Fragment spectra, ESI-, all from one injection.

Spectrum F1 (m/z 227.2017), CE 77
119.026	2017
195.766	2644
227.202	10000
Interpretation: The ion is C14H27O2-. This scan alone may not settle the call. Observed at 18.4 min.

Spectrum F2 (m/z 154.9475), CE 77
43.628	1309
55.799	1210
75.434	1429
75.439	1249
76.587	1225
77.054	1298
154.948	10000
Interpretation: Best ion formula, uncertain: C2H3O4S2-. This scan alone may not settle the call. The spectrum may be mixed. Observed at 18.4 min.

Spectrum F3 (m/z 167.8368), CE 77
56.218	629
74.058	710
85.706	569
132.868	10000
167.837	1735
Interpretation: Reads as inorganic or metal-containing ion. This scan alone may not settle the call. (p = 0.77). Observed at 18.5 min.

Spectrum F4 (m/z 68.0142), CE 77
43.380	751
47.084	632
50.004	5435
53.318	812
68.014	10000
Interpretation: Likely formula C3H3NO ([M-H]-, ion C3H2NO-). This scan alone may not settle the call. (p = 0.83). Observed at 18.5 min.
Annotated peaks: 50.004: C3N- (H2O lost); 68.014: C3H2NO- (precursor)

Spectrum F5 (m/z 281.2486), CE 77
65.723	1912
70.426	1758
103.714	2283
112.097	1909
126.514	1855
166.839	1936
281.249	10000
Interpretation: Best ion formula, uncertain: C18H33O2-. This scan alone may not settle the call. Some main peaks are unassigned, so the spectrum may be mixed. Observed at 18.5 min.

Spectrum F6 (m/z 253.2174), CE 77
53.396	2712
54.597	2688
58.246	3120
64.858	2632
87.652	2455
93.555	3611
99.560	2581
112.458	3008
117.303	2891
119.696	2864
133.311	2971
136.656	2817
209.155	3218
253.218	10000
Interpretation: The ion is C16H29O2-. This scan alone may not settle the call. Some main peaks are unassigned, so the spectrum may be mixed. Observed at 18.5 min.

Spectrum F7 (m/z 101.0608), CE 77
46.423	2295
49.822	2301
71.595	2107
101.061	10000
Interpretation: The ion is C5H9O2-. This scan alone may not settle the call. Observed at 18.5 min.

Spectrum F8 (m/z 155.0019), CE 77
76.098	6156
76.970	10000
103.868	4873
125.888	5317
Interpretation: Best ion formula, uncertain: C3H7O5S-. Observed at 18.5 min.

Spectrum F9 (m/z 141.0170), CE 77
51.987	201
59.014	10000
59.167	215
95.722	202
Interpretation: Best ion formula, uncertain: C4H6NaO4-. This ion alone may not settle the call. (p = 0.72). Observed at 18.5 min.
Annotated peaks: 59.014: C2H3O2- (C2H3NaO2 lost)

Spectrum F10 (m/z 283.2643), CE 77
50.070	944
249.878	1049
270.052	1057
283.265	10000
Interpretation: The ion is C18H35O2-. Observed at 18.5 min.

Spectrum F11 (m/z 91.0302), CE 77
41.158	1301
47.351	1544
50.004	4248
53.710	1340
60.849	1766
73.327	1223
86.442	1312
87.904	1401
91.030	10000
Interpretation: The ion is C5H3N2-. This scan alone may not settle the call. Observed at 18.5 min.

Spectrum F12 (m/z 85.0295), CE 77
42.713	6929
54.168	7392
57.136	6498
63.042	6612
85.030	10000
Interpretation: Best ion formula, uncertain: C4H5O2-. This scan alone may not settle the call. Some main peaks are unassigned, so the spectrum may be mixed. Observed at 18.5 min.

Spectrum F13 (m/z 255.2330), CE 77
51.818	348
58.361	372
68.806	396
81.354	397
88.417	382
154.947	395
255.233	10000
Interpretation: The ion is C16H31O2-. This scan alone may not settle the call. Observed at 18.5 min.

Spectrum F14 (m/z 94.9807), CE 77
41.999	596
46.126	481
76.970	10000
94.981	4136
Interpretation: The ion is CH3O3S-. This scan alone may not settle the call. (p = 0.94). Observed at 18.5 min.
Structure candidates for CH4O3S [M-H]-, most likely first: Methanesulfonic acid, CS(=O)(=O)O: 23%; C=S(=O)(O)O: 4%; something else: 73%
Annotated peaks: 76.970: CHO2S- (H2O lost); 94.981: CH3O3S- (precursor)

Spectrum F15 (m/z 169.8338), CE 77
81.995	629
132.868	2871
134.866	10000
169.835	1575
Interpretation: Reads as inorganic or metal-containing ion. This scan alone may not settle the call. (p = 0.78). Observed at 18.5 min.

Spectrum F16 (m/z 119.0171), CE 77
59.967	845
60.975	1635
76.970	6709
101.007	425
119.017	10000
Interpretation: Best ion formula, uncertain: C4H7O2S-. (p = 0.51). Observed at 18.5 min.
Annotated peaks: 60.975: CHOS- (C3H6O lost); 76.970: CHO2S- (C3H6 lost); 101.007: C4H5OS- (H2O lost); 119.017: C4H7O2S- (precursor)

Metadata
Mass spectrometer: Thermo Orbitrap Exploris 240
Preparation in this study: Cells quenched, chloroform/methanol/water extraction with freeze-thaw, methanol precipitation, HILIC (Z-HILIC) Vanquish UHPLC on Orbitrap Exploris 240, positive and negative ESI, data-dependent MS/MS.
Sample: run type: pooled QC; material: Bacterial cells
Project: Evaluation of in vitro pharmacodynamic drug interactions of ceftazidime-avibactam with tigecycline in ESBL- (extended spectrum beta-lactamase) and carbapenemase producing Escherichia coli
